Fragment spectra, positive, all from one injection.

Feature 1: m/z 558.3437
[504.312, 1000] [522.318, 484] [C32H44NO5+ loss of 2 H2O] [505.318, 298] [C32H43NO4+•] [523.326, 288] [C32H45NO5+•] [145.099, 137] [C11H13+] [506.320, 125] [255.208, 124] [C19H27+] [133.097, 112] [159.118, 109] [171.113, 109]
[540.328, 95] [C32H46NO6+ loss of H2O] [541.341, 83] [121.101, 76] [C9H13+] [157.094, 75] [126.022, 72] [197.130, 65] [C15H17+] [555.216, 60] [227.178, 59] [C17H23+] [81.068, 56] [162.091, 56] [C10H12NO+]
[448.252, 56] [402.197, 53] [412.236, 53] [149.127, 52] [261.110, 52] [C15H17O4+] [241.197, 50] [250.109, 49] [441.200, 49] [378.170, 45] [464.208, 45]
[556.202, 45] [195.101, 44] [C11H15O3+] [530.211, 44] [169.093, 42] [229.202, 42] [241.084, 42] [C15H13O3+]
Which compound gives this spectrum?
Tentative composition C32H48NO7+. Confidence 0.62. Observed at 264 s.

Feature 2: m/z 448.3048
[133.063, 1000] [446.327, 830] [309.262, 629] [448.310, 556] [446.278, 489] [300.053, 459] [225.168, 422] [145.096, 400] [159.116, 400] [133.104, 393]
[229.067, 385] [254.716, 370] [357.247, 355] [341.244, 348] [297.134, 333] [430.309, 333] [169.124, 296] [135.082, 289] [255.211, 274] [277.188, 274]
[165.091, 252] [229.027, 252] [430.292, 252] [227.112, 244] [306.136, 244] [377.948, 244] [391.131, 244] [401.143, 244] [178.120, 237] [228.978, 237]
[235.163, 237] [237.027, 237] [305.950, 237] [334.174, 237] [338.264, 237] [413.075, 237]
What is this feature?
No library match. No formula scored well. Mass differences fit H2O to 430.292. By mass alone: 165.091 C10H13O2+, 159.116 C12H15+, 145.096 C6H13N2O2+. Observed at 264 s.

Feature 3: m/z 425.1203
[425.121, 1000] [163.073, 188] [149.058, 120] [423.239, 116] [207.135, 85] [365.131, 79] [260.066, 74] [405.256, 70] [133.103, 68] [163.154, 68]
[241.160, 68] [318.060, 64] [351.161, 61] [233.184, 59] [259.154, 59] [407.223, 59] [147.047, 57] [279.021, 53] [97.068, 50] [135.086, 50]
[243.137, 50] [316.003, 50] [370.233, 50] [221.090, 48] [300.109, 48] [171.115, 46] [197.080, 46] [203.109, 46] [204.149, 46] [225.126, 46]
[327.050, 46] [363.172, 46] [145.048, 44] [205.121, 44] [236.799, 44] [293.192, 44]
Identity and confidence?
Tentative composition C21H22NaO8+. This scan alone may not settle the call. Observed at 265 s.

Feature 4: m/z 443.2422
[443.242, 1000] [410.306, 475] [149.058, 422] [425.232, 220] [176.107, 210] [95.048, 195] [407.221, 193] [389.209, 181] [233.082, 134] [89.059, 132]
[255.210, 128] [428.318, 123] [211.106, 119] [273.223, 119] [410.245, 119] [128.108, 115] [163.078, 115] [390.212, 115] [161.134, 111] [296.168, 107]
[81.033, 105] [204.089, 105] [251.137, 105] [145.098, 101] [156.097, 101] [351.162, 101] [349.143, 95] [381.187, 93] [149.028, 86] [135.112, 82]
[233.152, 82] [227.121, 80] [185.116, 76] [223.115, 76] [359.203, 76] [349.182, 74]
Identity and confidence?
Tentative composition C26H35O6+. Observed at 266 s.

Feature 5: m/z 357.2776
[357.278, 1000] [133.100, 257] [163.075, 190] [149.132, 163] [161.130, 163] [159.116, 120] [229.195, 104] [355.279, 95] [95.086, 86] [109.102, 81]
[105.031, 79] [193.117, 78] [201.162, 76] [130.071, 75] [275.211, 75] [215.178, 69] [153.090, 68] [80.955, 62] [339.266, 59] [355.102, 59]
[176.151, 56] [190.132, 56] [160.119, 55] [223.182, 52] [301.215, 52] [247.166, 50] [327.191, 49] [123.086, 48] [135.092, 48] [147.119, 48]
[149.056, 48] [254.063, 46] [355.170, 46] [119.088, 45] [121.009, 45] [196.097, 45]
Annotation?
Composition C24H37O2+; not identified further. Observed at 266 s.

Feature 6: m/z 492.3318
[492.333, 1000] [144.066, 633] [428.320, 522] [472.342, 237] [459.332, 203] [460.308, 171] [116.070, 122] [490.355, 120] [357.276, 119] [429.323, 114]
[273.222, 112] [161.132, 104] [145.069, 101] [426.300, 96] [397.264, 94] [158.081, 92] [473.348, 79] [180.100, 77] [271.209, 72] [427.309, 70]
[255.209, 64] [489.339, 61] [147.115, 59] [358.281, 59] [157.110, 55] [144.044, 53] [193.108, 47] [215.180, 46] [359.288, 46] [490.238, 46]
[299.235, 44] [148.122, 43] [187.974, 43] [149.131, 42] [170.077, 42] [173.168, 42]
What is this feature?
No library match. No formula scored well. By mass alone: 161.132 C12H17+, 158.081 C7H12NO3+, 149.131 C11H17+, 147.115 C11H15+, 116.070 C5H10NO2+. Observed at 267 s.

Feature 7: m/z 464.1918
[149.058, 1000] [C9H9O2+] [149.023, 376] [C8H5O3+] [237.075, 347] [C12H13O5+] [341.104, 300] [193.088, 281] [C14H11N+•] [89.059, 107] [C4H9O2+] [462.221, 66] [105.031, 60] [461.329, 60] [150.066, 59]
[153.089, 55] [462.122, 49] [342.108, 45] [150.027, 42] [281.112, 40] [167.029, 39] [170.126, 37] [315.063, 37] [447.161, 36] [379.742, 35]
[135.081, 34] [373.244, 34] [276.999, 33] [341.065, 32] [144.051, 31] [159.100, 31] [195.122, 31] [245.042, 31] [307.084, 31] [314.191, 31]
[317.056, 31] [229.199, 30] [267.170, 30] [395.292, 30] [415.310, 30] [261.116, 29]
What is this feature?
Tentative composition C23H30NO9+. Confidence 0.78. Observed at 267 s.

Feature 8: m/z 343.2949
[163.074, 1000] [C10H11O2+ loss of C9H28N2O] [240.232, 730] [C15H30NO+ loss of C4H9NO2] [105.032, 152] [C7H5O+] [241.236, 139] [343.293, 93] [precursor] [240.202, 60] [164.076, 49] [149.060, 46] [135.047, 26] [141.876, 22]
[162.109, 17] [332.225, 16] [304.067, 15] [134.057, 15] [106.037, 14] [118.084, 14] [121.102, 14] [119.052, 13] [181.156, 13] [200.983, 13]
[276.946, 13] [301.103, 13] [130.076, 12] [193.117, 12] [141.084, 12] [161.091, 12] [242.248, 12] [189.131, 11] [227.131, 11] [247.047, 11]
[90.015, 11] [204.149, 11] [255.159, 11] [333.159, 11] [154.120, 10] [161.130, 10]
Best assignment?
Tentative composition C19H39N2O3+. This scan alone may not settle the call. Confidence 0.87. Observed at 271 s.

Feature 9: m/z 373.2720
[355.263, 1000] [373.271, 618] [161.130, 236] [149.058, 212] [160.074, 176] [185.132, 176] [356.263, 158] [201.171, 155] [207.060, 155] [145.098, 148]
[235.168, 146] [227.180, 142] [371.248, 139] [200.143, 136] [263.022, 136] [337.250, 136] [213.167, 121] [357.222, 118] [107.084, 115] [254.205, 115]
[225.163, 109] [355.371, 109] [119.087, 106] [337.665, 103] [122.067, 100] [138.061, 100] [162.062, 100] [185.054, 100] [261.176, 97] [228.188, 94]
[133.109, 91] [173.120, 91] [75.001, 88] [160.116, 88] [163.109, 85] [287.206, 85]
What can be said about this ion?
Tentative composition C24H37O3+. Observed at 271 s.

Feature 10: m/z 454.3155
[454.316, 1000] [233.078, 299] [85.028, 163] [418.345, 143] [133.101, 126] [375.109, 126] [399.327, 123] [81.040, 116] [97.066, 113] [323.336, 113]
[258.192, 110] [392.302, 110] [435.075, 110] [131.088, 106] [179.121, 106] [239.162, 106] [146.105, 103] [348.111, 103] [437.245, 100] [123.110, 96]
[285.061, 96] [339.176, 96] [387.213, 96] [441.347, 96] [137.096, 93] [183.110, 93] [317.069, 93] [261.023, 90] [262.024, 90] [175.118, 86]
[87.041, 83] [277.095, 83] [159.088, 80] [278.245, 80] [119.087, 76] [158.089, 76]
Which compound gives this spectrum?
Tentative composition C25H44NO6+. Observed at 271 s.

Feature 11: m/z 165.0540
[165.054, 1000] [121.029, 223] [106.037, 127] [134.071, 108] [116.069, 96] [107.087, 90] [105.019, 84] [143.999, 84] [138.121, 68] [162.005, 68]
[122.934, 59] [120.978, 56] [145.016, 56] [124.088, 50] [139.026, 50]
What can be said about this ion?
Tentative composition C9H9O3+. This scan alone may not settle the call. Observed at 274 s.

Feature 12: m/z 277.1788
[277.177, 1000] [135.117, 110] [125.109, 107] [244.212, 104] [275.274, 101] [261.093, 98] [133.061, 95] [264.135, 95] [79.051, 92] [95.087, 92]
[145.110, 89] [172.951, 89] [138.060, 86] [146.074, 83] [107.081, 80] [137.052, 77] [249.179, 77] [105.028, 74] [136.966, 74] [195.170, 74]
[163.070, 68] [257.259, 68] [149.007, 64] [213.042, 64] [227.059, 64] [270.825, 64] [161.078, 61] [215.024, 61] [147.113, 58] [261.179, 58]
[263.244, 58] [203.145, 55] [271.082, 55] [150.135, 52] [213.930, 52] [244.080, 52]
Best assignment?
Composition C17H25O3+; not identified further. This scan alone may not settle the call. Observed at 275 s.

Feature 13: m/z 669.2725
[669.272, 1000] [precursor] [337.106, 475] [C20H17O5+] [353.101, 391] [C20H17O6+] [609.244, 356] [549.242, 185] [550.241, 129] [354.109, 107] [C20H18O6+•] [288.167, 87] [C16H25NaO3+•] [227.143, 84] [610.245, 83]
[267.051, 68] [169.099, 63] [338.098, 61] [C16H18O8+•] [471.132, 60] [489.215, 60] [C19H37O14+ loss of C11H9NaO] [369.165, 57] [C20H26NaO5+] [183.118, 56] [337.063, 56] [652.081, 56] [155.087, 47]
[325.212, 47] [C20H30NaO2+] [133.097, 46] [343.161, 46] [353.226, 46] [509.915, 46] [297.020, 45] [C10H10NaO9+] [429.181, 43] [476.164, 43] [651.409, 43] [371.184, 41] [C22H27O5+]
[533.088, 41] [129.069, 40] [C10H9+] [329.095, 40] [C25H13O+] [428.090, 40] [475.110, 40] [649.637, 40]
Identity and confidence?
Tentative composition C30H46NaO15+. This scan alone may not settle the call. Confidence 0.80. Observed at 276 s.

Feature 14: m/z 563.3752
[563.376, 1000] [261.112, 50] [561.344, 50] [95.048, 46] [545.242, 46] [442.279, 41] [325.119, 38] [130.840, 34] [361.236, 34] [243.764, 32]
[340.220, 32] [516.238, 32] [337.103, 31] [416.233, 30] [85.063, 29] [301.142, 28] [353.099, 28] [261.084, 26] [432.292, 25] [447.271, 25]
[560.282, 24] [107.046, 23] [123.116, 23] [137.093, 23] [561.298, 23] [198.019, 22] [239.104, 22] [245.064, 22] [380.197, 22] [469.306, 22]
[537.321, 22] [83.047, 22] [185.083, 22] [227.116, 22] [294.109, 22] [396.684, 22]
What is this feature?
Tentative composition C27H56NaO10+. Another ion of the same compound would help confirm this. Observed at 277 s.

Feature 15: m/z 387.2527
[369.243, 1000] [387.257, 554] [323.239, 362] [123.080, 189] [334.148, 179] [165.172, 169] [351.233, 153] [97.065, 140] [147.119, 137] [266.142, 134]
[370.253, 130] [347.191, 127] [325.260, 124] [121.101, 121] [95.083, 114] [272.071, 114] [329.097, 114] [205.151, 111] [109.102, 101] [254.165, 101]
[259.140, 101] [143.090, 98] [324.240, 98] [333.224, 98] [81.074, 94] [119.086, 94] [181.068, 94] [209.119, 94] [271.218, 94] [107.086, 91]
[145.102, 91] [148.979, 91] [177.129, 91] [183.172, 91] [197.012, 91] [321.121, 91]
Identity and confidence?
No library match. No formula scored well. By mass alone: 121.101 C9H13+, 97.065 C6H9O+. Observed at 278 s.

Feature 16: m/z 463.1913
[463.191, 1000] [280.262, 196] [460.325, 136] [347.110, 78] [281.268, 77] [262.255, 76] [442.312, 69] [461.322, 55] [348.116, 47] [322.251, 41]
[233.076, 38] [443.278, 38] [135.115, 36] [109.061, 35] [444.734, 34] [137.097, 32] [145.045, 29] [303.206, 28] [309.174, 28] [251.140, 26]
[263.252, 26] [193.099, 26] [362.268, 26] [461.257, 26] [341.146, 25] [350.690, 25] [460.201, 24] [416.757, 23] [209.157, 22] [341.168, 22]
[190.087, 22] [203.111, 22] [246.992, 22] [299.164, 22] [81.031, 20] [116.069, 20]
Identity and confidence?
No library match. No formula scored well. By mass alone: 116.069 C5H10NO2+. Observed at 280 s.

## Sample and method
Source: Homo sapiens
Acquired on: maXis
Study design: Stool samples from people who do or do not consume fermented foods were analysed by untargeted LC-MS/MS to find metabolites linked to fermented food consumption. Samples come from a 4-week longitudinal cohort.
Sample metadata: material: feces
Title: Danone fermentation study
